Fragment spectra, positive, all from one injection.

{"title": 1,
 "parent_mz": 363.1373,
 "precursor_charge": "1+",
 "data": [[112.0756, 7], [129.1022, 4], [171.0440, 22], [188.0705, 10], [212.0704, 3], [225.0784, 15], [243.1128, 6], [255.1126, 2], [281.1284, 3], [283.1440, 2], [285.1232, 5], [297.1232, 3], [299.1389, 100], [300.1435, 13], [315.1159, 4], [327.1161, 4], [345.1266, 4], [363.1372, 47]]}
Tentative composition C18H23N2O4S+. Confidence 0.61. Eluted at 216 s.
Annotated peaks: 112.0756 C6H10NO+; 129.1022 C6H13N2O+; 188.0705 C11H10NO2+; 225.0784 C14H11NO2+•; 243.1128 C14H15N2O2+; 285.1232 C16H17N2O3+ (C2H6OS lost); 299.1389 C17H19N2O3+ (CH4OS lost); 315.1159 C17H19N2O2S+ (CH4O2 lost); 345.1266 C18H21N2O3S+ (H2O lost); 363.1372 precursor

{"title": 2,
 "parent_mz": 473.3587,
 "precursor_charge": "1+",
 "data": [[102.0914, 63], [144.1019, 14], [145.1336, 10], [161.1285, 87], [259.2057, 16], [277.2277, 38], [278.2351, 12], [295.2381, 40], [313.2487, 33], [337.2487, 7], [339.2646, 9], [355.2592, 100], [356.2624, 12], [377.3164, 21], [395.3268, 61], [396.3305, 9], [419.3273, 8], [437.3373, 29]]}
Losses from the precursor: 2 H2O to 437.3373. Fragments with one fitting formula: 161.1285 C7H17N2O2+, 145.1336 C7H17N2O+, 144.1019 C7H14NO2+, 102.0914 C5H12NO+. Ranked ion formulas (unconfirmed): C25H49N2O6+ (84% of fragment height). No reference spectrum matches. Eluted at 279 s.

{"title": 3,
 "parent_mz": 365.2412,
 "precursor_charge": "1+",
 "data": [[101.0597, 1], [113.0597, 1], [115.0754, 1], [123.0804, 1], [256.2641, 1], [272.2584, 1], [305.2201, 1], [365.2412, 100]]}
Ion C18H34N2NaO4+, likely [M+Na]+ of C18H34N2O4; structure open. This ion alone may not settle the call. Confidence 0.78. Eluted at 258 s.
Annotated peaks: 101.0597 C5H9O2+; 113.0597 C6H9O2+; 115.0754 C6H11O2+; 123.0804 C8H11O+; 256.2641 C16H34NO+; 272.2584 C16H34NO2+ (C2NNaO2 lost); 305.2201 C16H30N2NaO2+ (C2H4O2 lost); 365.2412 precursor

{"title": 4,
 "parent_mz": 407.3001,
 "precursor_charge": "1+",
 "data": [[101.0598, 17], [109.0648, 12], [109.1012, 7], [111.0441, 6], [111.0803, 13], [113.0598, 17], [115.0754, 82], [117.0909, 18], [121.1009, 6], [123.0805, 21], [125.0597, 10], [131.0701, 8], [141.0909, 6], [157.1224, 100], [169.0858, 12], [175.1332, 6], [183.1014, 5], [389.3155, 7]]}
Tentative composition C21H43O7+. Confidence 0.58. Eluted at 362 s.
Annotated peaks: 101.0598 C5H9O2+; 109.0648 C7H9O+; 109.1012 C8H13+; 111.0441 C6H7O2+; 111.0803 C7H11O+; 113.0598 C6H9O2+; 115.0754 C6H11O2+; 117.0909 C6H13O2+; 121.1009 C9H13+; 123.0805 C8H11O+; 125.0597 C7H9O2+; 131.0701 C6H11O3+; 141.0909 C8H13O2+; 157.1224 C9H17O2+; 169.0858 C9H13O3+; 175.1332 C9H19O3+; 183.1014 C10H15O3+

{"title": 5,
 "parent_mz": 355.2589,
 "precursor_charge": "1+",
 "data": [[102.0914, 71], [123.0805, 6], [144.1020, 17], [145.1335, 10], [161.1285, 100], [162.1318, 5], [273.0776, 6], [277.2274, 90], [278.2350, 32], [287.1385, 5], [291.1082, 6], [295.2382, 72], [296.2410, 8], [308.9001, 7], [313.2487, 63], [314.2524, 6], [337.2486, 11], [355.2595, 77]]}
Tentative composition C19H35N2O4+. Class: Carboxylic acids and derivatives. A better scan would help confirm this. Confidence 0.90. Eluted at 278 s.
Annotated peaks: 102.0914 C5H12NO+; 123.0805 C8H11O+; 144.1020 C7H14NO2+; 145.1335 C7H17N2O+; 161.1285 C7H17N2O2+; 277.2274 C17H29N2O+ (C2H6O3 lost); 278.2350 C17H30N2O+•; 295.2382 C17H31N2O2+ (C2H4O2 lost); 313.2487 C17H33N2O3+ (C2H2O lost); 337.2486 C19H33N2O3+ (H2O lost); 355.2595 precursor

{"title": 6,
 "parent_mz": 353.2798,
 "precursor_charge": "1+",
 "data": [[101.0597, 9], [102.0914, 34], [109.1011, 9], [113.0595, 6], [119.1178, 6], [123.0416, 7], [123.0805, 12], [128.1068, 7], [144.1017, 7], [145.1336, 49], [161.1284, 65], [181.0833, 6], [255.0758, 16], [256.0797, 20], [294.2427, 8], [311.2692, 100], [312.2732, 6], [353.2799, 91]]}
Tentative composition C20H37N2O3+. Confidence 0.84. Eluted at 288 s.
Annotated peaks: 101.0597 C5H9O2+; 102.0914 C5H12NO+; 109.1011 C8H13+; 113.0595 C6H9O2+; 119.1178 C5H15N2O+; 123.0805 C8H11O+; 128.1068 C7H14NO+; 144.1017 C7H14NO2+; 145.1336 C7H17N2O+; 161.1284 C7H17N2O2+; 294.2427 C18H32NO2+ (C2H5NO lost); 311.2692 C18H35N2O2+ (C2H2O lost); 353.2799 precursor
Candidates for C20H36N2O3 [M+H]+, with the chance of each: COCCN1CCN(C(=O)CC2CC(C(C)C)C(CO)C=C2C)CC1 0.10; none of these 0.90

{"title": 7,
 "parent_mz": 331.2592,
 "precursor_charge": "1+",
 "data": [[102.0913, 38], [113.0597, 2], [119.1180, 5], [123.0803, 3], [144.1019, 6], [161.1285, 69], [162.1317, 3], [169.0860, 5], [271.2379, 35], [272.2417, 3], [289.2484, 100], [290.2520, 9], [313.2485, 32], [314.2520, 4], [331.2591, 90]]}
Tentative composition C17H35N2O4+. Confidence 0.60. Eluted at 231 s.
Annotated peaks: 102.0913 C5H12NO+; 119.1180 C5H15N2O+; 144.1019 C7H14NO2+; 161.1285 C7H17N2O2+; 169.0860 C9H13O3+; 271.2379 C15H31N2O2+ (C2H4O2 lost); 289.2484 C15H33N2O3+ (C2H2O lost); 313.2485 C17H33N2O3+ (H2O lost); 331.2591 precursor

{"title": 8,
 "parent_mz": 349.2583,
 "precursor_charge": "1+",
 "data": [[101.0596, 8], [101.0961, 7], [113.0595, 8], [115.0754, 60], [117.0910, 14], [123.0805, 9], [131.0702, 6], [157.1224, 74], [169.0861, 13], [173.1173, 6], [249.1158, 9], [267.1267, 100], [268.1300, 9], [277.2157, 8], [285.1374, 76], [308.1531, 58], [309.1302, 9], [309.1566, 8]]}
Tentative composition C18H37O6+. Some main peaks are unassigned, so the spectrum may be mixed. Eluted at 321 s.

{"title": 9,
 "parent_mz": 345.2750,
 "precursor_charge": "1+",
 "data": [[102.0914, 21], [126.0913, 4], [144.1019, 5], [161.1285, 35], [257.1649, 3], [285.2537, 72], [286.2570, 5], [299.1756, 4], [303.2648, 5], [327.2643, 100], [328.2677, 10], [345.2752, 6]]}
Losses from the precursor: H2O to 327.2643, C2H4O2 to 285.2537. Ranked ion formulas (unconfirmed): C18H37N2O4+ (75% of fragment height). Top candidate: [M+H]+ of C18H36N2O4. Assuming C18H37N2O4+: assigned ions: 327.2643 C18H35N2O3+, 303.2648 C16H35N2O3+, 285.2537 C16H33N2O2+, 161.1285 C7H17N2O2+, 144.1019 C7H14NO2+, 102.0914 C5H12NO+. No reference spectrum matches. Eluted at 253 s.

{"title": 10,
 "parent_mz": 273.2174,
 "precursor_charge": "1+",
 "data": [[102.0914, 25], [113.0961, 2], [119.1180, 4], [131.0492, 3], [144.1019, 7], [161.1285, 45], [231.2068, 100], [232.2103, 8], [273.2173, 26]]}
Losses from the precursor: C2H2O to 231.2068. Ranked ion formulas (unconfirmed): C14H29N2O3+ (84% of fragment height). Top candidate: [M+H]+ of C14H28N2O3. Assuming C14H29N2O3+: fragment formulas: 231.2068 C12H27N2O2+, 161.1285 C7H17N2O2+, 144.1019 C7H14NO2+, 102.0914 C5H12NO+. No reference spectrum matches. Eluted at 257 s.

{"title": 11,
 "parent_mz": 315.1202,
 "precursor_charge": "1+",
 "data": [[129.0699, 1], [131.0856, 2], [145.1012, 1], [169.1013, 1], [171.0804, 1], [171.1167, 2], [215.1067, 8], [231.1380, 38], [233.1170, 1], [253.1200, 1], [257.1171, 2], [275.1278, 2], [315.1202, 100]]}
Ion C16H20NaO5+, likely [M+Na]+ of C16H20O5; structure open. This ion alone may not settle the call. Confidence 0.78. Eluted at 250 s.
Annotated peaks: 131.0856 C10H11+; 171.1167 C13H15+; 215.1067 C14H15O2+; 231.1380 C15H19O2+ (CHNaO3 lost); 257.1171 C16H17O3+ (H3NaO2 lost); 275.1278 C16H19O4+ (HNaO lost); 315.1202 precursor

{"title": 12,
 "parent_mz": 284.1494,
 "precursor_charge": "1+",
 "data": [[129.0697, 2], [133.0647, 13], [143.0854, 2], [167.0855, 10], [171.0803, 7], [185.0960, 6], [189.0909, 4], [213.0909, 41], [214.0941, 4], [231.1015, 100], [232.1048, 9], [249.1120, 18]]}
Tentative composition C14H22NO5+. Confidence 0.81. Eluted at 215 s.
Annotated peaks: 133.0647 C9H9O+; 167.0855 C13H11+; 171.0803 C12H11O+; 185.0960 C13H13O+ (CH9NO4 lost); 213.0909 C14H13O2+ (H9NO3 lost); 231.1015 C14H15O3+ (2 H2O + NH3 lost); 249.1120 C14H17O4+ (H2O + NH3 lost)

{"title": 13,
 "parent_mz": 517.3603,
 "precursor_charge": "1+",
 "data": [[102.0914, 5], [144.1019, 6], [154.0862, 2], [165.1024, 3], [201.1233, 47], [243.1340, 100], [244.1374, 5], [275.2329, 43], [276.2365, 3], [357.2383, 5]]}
Fragments with one fitting formula: 144.1019 C7H14NO2+, 102.0914 C5H12NO+. Formula: undetermined. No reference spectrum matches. Eluted at 221 s.

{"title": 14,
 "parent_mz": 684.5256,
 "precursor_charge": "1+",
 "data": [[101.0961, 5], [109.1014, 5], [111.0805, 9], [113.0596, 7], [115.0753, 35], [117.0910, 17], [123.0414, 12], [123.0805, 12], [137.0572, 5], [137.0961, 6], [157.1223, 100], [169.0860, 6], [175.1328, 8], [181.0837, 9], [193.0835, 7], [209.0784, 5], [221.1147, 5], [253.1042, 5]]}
Fragments with one fitting formula: 169.0860 C9H13O3+, 157.1223 C9H17O2+, 137.0961 C9H13O+, 123.0805 C8H11O+, 117.0910 C6H13O2+, 115.0753 C6H11O2+, 113.0596 C6H9O2+, 111.0805 C7H11O+, 101.0961 C6H13O+. Formula: undetermined. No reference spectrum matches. Eluted at 450 s.

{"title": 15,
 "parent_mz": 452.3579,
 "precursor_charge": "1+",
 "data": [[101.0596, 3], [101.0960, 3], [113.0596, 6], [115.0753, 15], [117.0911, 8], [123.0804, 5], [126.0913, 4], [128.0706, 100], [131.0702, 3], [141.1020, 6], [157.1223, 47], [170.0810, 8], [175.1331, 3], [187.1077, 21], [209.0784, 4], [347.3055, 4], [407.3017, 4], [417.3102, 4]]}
Fragments with one fitting formula: 170.0810 C8H12NO3+, 157.1223 C9H17O2+, 141.1020 C7H13N2O+, 128.0706 C6H10NO2+, 117.0911 C6H13O2+, 115.0753 C6H11O2+, 113.0596 C6H9O2+. Ranked ion formulas (unconfirmed): C23H50NO7+ (78% of fragment height). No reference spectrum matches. Eluted at 358 s.

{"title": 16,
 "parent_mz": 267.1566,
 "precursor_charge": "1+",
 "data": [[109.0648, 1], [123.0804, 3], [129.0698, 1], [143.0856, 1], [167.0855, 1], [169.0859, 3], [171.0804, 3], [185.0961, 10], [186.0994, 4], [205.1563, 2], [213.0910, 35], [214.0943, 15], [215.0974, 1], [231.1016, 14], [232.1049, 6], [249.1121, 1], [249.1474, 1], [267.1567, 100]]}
Tentative composition C13H24NaO4+. The call may need more than this one scan. Eluted at 264 s.

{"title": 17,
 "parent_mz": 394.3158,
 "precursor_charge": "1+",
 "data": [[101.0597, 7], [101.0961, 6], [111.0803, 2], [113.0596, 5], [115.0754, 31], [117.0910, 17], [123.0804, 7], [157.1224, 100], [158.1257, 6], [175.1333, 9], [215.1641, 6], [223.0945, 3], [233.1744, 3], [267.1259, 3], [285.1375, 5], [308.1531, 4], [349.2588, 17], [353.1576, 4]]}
Losses from the precursor: C2H7N to 349.2588. Ranked ion formulas (unconfirmed): C20H44NO6+ (79% of fragment height). Assuming C20H44NO6+: peaks explained: 349.2588 C18H37O6+, 215.1641 C12H23O3+, 175.1333 C9H19O3+, 157.1224 C9H17O2+, 123.0804 C8H11O+, 117.0910 C6H13O2+, 115.0754 C6H11O2+, 113.0596 C6H9O2+, 101.0961 C6H13O+, 101.0597 C5H9O2+. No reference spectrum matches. Eluted at 322 s.

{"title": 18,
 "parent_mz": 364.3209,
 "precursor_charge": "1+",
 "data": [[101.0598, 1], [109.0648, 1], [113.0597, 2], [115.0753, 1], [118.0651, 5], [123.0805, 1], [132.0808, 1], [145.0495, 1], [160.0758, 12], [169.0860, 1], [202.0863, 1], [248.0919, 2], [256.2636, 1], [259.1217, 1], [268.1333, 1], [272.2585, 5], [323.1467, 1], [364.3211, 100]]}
Ion formula C23H42NO2+; adduct and structure open. Confidence 0.94. Eluted at 273 s.
Annotated peaks: 101.0598 C5H9O2+; 109.0648 C7H9O+; 113.0597 C6H9O2+; 115.0753 C6H11O2+; 118.0651 C8H8N+; 123.0805 C8H11O+; 132.0808 C9H10N+; 256.2636 C16H34NO+; 272.2585 C16H34NO2+ (C7H8 lost); 364.3211 precursor
Candidates for C23H42NO2 [M]+, with the chance of each: benzoxonium chloride, CCCCCCCCCCCC[N+](CCO)(CCO)Cc1ccccc1 0.30; none of these 0.70

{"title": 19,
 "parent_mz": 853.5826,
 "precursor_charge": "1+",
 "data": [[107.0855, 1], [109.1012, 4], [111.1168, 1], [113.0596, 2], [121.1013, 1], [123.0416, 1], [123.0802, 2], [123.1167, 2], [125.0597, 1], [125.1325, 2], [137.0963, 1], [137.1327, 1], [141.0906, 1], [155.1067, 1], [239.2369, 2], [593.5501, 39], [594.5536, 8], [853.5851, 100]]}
Tentative composition C42H86NaO15+. This ion alone may not settle the call. Eluted at 439 s.

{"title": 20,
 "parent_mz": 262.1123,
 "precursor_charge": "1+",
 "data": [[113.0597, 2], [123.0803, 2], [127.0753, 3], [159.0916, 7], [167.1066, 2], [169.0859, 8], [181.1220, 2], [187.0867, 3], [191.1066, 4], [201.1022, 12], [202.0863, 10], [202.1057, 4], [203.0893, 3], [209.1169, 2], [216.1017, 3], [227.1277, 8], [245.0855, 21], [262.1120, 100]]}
Tentative composition C12H16N5S+. This ion alone may not settle the call. Eluted at 224 s.

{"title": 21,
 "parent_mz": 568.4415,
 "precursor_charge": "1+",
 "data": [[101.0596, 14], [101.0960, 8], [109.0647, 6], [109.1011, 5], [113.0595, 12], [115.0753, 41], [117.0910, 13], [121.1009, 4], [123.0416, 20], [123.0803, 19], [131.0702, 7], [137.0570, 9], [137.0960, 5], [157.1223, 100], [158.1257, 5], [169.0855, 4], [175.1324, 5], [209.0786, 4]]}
Fragments with one fitting formula: 157.1223 C9H17O2+, 131.0702 C6H11O3+, 123.0803 C8H11O+, 117.0910 C6H13O2+, 115.0753 C6H11O2+, 113.0595 C6H9O2+, 109.1011 C8H13+, 109.0647 C7H9O+, 101.0960 C6H13O+, 101.0596 C5H9O2+. Ranked ion formulas (unconfirmed): C29H62NO9+ (79% of fragment height). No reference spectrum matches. Eluted at 419 s.

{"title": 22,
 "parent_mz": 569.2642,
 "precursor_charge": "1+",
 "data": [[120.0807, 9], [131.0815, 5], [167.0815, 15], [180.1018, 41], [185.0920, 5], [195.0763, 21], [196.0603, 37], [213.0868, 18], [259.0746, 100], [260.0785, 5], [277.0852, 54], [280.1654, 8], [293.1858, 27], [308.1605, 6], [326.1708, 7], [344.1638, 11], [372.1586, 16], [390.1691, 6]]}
Fragments with one fitting formula: 167.0815 C8H11N2O2+, 120.0807 C8H10N+. Ranked ion formulas (unconfirmed): C26H41N4O8S+ (100% of fragment height). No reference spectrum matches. Eluted at 214 s.

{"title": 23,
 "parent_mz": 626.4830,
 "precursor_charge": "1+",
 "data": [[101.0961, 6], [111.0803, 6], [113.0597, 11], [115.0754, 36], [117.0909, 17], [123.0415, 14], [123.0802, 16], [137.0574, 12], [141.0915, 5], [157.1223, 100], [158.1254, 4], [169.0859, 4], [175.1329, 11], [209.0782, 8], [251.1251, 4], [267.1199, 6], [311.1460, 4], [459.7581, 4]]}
Fragments with one fitting formula: 157.1223 C9H17O2+, 123.0802 C8H11O+, 117.0909 C6H13O2+, 115.0754 C6H11O2+, 113.0597 C6H9O2+, 111.0803 C7H11O+, 101.0961 C6H13O+. Formula: undetermined. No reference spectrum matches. Eluted at 437 s.

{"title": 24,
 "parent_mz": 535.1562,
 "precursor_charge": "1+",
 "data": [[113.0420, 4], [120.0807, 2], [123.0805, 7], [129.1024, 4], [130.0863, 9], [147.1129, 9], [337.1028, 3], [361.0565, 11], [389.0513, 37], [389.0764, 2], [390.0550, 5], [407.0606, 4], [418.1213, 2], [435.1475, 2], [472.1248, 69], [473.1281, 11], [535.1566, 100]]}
Fragments with one fitting formula: 147.1129 C6H15N2O2+, 130.0863 C6H12NO2+, 129.1024 C6H13N2O+, 123.0805 C8H11O+. Formula: undetermined. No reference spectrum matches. Eluted at 251 s.

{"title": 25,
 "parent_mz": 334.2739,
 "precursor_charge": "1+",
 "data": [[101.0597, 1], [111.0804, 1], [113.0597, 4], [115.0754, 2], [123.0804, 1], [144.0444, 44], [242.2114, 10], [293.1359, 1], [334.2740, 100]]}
Ion C21H36NO2+, likely [M]+ of C21H36NO2; structure open. Eluted at 247 s.

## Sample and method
Organism or sample type: Streptomyces sp.
Mass spectrometer: Q Exactive
Extract: methanol
Time: 14 days
Medium: ISP-2 agar
Material: culture extract
Method: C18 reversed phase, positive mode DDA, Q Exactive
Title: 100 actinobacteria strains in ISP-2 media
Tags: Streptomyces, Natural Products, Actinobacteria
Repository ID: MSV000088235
